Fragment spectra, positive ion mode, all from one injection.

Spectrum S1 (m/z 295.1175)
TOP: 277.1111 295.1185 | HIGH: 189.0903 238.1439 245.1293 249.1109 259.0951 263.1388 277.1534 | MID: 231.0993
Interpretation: Tentative composition C15H19O6+. Elutes at 2.9 min.

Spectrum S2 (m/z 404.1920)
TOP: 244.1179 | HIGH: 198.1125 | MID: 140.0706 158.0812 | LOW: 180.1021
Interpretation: Ranked ion formulas (unconfirmed): C18H30NO9+ 0.16. Low-mass fragments fit 158.0812 C7H12NO3+, 140.0706 C7H10NO2+. Elutes at 3.0 min.

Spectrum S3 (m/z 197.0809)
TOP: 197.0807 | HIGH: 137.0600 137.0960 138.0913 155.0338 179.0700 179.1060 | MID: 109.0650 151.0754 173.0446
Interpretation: Tentative composition C10H13O4+. Elutes at 3.2 min.
Possible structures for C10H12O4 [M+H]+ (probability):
- Cantharidin, CC12C(=O)OC(=O)C1(C)C1CCC2O1: 0.24
- CC12CCC(C(=O)O1)C21CCC(=O)O1: 0.06
- CC1=C2C(O)OC(=O)C2(C)CCC1=O: 0.05
- other: 0.65
Annotated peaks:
- 109.0650: C7H9O+ (loss of C3H4O3)
- 137.0600: C8H9O2+ (loss of C2H4O2)
- 151.0754: C9H11O2+ (loss of CH2O2)
- 155.0338: C7H7O4+ (loss of C3H6)
- 179.0700: C10H11O3+ (loss of H2O)
- 197.0807: precursor

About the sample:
Source given for the study: environmental samples
Instrument: Q Exactive
Preparation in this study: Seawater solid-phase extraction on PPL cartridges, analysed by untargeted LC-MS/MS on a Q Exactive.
Extract: PPL solid-phase extraction
Material: coastal sea water DOM
Dataset: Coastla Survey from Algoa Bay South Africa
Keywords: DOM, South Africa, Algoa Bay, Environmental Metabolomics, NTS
